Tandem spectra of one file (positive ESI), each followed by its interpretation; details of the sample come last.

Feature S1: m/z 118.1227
44.0502:48 [C2H6N+ (loss of C4H10O)]
45.0339:19 [C2H5O+ (loss of C4H11N)]
58.0656:95 [C3H8N+ (loss of C3H8O)]
59.0735:100
67.9348:9
71.9288:11
72.0815:77 [C4H10N+ (loss of C2H6O)]
72.9368:23
73.9367:4
74.0970:9 [C4H12N+ (loss of C2H4O)]
85.9371:4
89.9372:5
91.0539:5
100.1119:24 [C6H14N+ (loss of H2O)]
118.1211:10 [C6H16NO+ precursor]
Interpretation: [M+H]+ of C6H15NO; best candidate, uncertain: N,N-Diethylethanolamine, CCN(CC)CCO. The call may need more than this one scan. Confidence 0.55.
Ranked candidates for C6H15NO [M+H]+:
N,N-Diethylethanolamine, CCN(CC)CCO (0.55)
something else (0.45)

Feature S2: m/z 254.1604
41.0391:7 [C3H5+]
70.0644:17 [C4H8N+ (loss of C7H12N4O2)]
72.0816:6 [C4H10N+ (loss of C7H10N4O2)]
96.9355:5
97.0776:5
98.0603:4 [C5H8NO+ (loss of C6H12N4O)]
112.0884:4
117.0681:4
126.0989:6
140.0827:8
151.1234:12 [C9H15N2+ (loss of C2H5N3O2)]
167.1166:18 [C9H15N2O+ (loss of C2H5N3O)]
173.0238:4
194.1300:22
195.1117:100 [C10H15N2O2+ (loss of CH5N3)]
196.1098:6
254.1619:24 [C11H20N5O2+ precursor]
Interpretation: Best ion formula, uncertain: C11H20N5O2+. Confidence 0.58.
Ranked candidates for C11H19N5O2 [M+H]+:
Verpacamide A, NC(N)=NCCCC1NC(=O)C2CCCN2C1=O (0.39)
something else (0.61)

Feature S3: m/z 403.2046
70.0650:5 [C4H8N+]
84.0803:4 [C5H10N+]
86.0965:11 [C5H12N+]
87.0555:10 [C3H7N2O+]
112.0860:4 [C5H10N3+]
175.1184:34 [C6H15N4O2+]
212.9588:4
230.0780:4
272.1332:6 [C8H16N8O3+•]
282.1211:4
335.0986:5
352.1220:4
368.1613:4
369.1439:5
385.1873:4
386.1777:11 [C14H24N7O6+ (loss of NH3)]
388.6579:4
403.2032:100 [C14H27N8O6+ precursor]
Interpretation: Best ion formula, uncertain: C14H27N8O6+. Confidence 0.55.
Ranked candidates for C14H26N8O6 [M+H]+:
Asn-Asn-Arg, NC(=O)CC(N)C(=O)NC(CC(N)=O)C(=O)NC(CCCN=C(N)N)C(=O)O (0.39)
something else (0.61)

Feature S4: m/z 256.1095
71.0730:44
72.0804:7 [C4H10N+ (loss of C9H9ClO2)]
73.0639:15 [C4H9O+ (loss of C9H10ClNO)]
99.0627:7
110.0615:9
119.0005:7
131.0734:31 [C9H9N+•]
132.0781:7
139.0294:19
139.9878:10
166.0415:23 [C9H9ClN+ (loss of C4H10O2)]
167.0248:6 [C9H8ClO+ (loss of C4H11NO)]
167.0472:29
168.9904:8
182.0361:17 [C9H9ClNO+ (loss of C4H10O)]
220.0876:9 [C13H15ClN+ (loss of 2 H2O)]
238.0984:100 [C13H17ClNO+ (loss of H2O)]
239.0980:7
Interpretation: [M+H]+ of C13H18ClNO2; best candidate, uncertain: Radafaxine, CC1NC(C)(C)COC1(O)c1cccc(Cl)c1. Class: Oxazinanes. Confidence 0.62.
Ranked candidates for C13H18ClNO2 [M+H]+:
Radafaxine, CC1NC(C)(C)COC1(O)c1cccc(Cl)c1 (0.62)
hydroxybupropion, CC(NC(C)(C)CO)C(=O)c1cccc(Cl)c1 (0.16)
2-(4-chlorophenyl)-3,5,5-trimethylmorpholin-2-ol, CC1NC(C)(C)COC1(O)c1ccc(Cl)cc1 (0.11)
something else (0.11)

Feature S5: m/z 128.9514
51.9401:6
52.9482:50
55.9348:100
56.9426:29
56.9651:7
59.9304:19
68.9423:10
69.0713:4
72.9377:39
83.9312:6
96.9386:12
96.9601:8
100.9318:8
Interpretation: Reads as inorganic or metal-containing ion. Confidence 0.80.

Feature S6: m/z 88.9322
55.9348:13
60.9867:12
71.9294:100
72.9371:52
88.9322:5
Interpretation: Reads as inorganic or metal-containing ion. Confidence 0.80.

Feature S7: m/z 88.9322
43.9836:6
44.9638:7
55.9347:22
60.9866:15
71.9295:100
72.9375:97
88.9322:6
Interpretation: Reads as inorganic or metal-containing ion. Confidence 0.80.

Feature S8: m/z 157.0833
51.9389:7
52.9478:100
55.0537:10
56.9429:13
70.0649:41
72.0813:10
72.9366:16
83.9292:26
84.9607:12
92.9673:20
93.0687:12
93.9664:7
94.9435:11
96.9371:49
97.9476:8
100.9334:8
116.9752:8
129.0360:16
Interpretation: No confident formula. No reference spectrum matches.

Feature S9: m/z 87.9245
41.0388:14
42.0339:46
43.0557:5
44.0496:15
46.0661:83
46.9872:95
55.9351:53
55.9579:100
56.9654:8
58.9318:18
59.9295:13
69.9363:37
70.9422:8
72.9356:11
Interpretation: Mass differences fit CO to 59.9295. No confident formula. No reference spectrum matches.

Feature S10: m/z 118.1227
42.0341:5 [C2H4N+ (loss of C4H12O)]
44.0499:31 [C2H6N+ (loss of C4H10O)]
45.0345:18
46.0655:7 [C2H8N+ (loss of C4H8O)]
58.0652:90 [C3H8N+ (loss of C3H8O)]
59.0734:100
67.9352:11
71.9297:10
72.0810:31 [C4H10N+ (loss of C2H6O)]
72.9359:11
73.9383:8
74.0959:8 [C4H12N+ (loss of C2H4O)]
76.9334:5
89.9339:6
91.0544:8
100.1116:28 [C6H14N+ (loss of H2O)]
118.1226:21 [C6H16NO+ precursor]
Interpretation: [M+H]+ of C6H15NO, probably N,N-Diethylethanolamine, CCN(CC)CCO. Class: Organonitrogen compounds. Confidence 0.78.
Ranked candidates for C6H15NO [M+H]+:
N,N-Diethylethanolamine, CCN(CC)CCO (0.78)
something else (0.22)

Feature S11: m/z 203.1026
42.0336:5 [C2H4N+ (loss of C6H11NO4)]
60.0446:71 [C2H6NO+ (loss of C6H9NO3)]
70.0650:75 [C4H8N+ (loss of C4H7NO4)]
116.0702:100 [C5H10NO2+ (loss of C3H5NO2)]
Interpretation: [M+H]+ of C8H14N2O4; probably Ser-Pro, NC(CO)C(=O)N1CCCC1C(=O)O or a near isomer. Confidence 0.71.
Ranked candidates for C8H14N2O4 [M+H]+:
Ser-Pro, NC(CO)C(=O)N1CCCC1C(=O)O (0.71)
something else (0.29)

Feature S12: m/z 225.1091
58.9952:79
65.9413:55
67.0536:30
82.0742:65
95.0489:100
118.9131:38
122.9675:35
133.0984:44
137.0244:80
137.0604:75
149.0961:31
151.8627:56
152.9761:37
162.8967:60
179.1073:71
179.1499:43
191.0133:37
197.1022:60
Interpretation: Fragments with one fitting formula: 67.0536 C5H7+. No confident formula. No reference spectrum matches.

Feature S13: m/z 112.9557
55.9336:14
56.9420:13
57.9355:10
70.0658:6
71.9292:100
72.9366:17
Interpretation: Reads as inorganic or metal-containing ion. Confidence 0.80.

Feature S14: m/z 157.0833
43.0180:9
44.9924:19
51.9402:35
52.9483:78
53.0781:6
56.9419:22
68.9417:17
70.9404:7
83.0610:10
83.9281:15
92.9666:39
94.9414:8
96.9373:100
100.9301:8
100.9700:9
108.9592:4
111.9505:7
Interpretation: Reads as inorganic or metal-containing ion. Confidence 0.80.

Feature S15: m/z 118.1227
44.0503:42 [C2H6N+ (loss of C4H10O)]
46.0665:5
58.0659:72 [C3H8N+ (loss of C3H8O)]
59.0734:100
59.9309:6
68.9369:4
71.9295:14
72.0812:28 [C4H10N+ (loss of C2H6O)]
72.9370:21
73.9381:7
74.0970:13 [C4H12N+ (loss of C2H4O)]
85.9380:7
89.9389:4
91.0548:9
100.1125:25 [C6H14N+ (loss of H2O)]
118.1229:14 [C6H16NO+ precursor]
Interpretation: [M+H]+ of C6H15NO, probably N,N-Diethylethanolamine, CCN(CC)CCO. Confidence 0.83.
Ranked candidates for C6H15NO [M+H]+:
N,N-Diethylethanolamine, CCN(CC)CCO (0.83)
something else (0.17)

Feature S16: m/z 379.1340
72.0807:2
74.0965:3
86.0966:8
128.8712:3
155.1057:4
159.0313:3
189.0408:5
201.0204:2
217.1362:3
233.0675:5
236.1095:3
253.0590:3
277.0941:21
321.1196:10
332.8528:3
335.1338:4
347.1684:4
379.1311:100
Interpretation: Fragments with one fitting formula: 86.0966 C5H12N+, 74.0965 C4H12N+, 72.0807 C4H10N+. No confident formula. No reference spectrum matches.

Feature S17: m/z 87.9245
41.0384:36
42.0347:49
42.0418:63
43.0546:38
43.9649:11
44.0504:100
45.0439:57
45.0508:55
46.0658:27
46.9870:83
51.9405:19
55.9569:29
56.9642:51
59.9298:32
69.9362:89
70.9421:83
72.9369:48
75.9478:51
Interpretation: Mass differences fit CO to 59.9298. No confident formula. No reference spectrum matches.

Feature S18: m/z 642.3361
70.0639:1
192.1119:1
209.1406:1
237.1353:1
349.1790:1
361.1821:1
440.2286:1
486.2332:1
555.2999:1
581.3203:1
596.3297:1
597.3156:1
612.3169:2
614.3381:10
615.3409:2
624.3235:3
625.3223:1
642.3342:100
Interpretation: Mass differences fit H2O to 624.3235, CO to 614.3381. No confident formula. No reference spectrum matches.

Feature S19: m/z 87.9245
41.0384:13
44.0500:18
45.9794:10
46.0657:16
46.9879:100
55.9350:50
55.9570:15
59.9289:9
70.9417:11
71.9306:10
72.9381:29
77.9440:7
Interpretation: Reads as inorganic or metal-containing ion. Confidence 0.80.

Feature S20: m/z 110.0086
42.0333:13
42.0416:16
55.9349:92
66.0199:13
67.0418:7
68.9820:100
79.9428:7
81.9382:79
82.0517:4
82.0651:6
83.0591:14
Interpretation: Reads as inorganic or metal-containing ion. Confidence 0.80.

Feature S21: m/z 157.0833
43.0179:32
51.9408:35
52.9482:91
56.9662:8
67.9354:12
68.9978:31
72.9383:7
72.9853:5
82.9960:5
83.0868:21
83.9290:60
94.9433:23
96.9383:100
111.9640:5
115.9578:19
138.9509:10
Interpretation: Reads as inorganic or metal-containing ion. Confidence 0.80.

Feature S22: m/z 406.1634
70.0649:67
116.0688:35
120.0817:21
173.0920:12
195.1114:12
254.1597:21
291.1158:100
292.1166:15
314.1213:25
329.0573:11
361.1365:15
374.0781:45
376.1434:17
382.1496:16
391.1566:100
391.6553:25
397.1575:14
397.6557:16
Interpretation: Fragments with one fitting formula: 173.0920 C7H13N2O3+, 70.0649 C4H8N+. No confident formula. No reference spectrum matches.

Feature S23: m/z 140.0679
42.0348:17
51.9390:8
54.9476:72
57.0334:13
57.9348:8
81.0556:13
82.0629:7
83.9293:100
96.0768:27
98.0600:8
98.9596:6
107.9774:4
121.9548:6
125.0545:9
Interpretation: Mass differences fit CO2 to 96.0768. Fragments with one fitting formula: 98.0600 C5H8NO+, 57.0334 C3H5O+. No confident formula. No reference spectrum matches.

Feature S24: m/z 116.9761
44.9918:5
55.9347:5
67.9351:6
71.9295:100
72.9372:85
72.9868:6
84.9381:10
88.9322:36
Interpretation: Reads as inorganic or metal-containing ion. Confidence 0.80.

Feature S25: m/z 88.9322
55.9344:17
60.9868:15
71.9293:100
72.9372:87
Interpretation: Reads as inorganic or metal-containing ion. Confidence 0.80.

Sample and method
Sample origin: Homo sapiens
Acquired on: 6545 Q-TOF LC/MS
Project: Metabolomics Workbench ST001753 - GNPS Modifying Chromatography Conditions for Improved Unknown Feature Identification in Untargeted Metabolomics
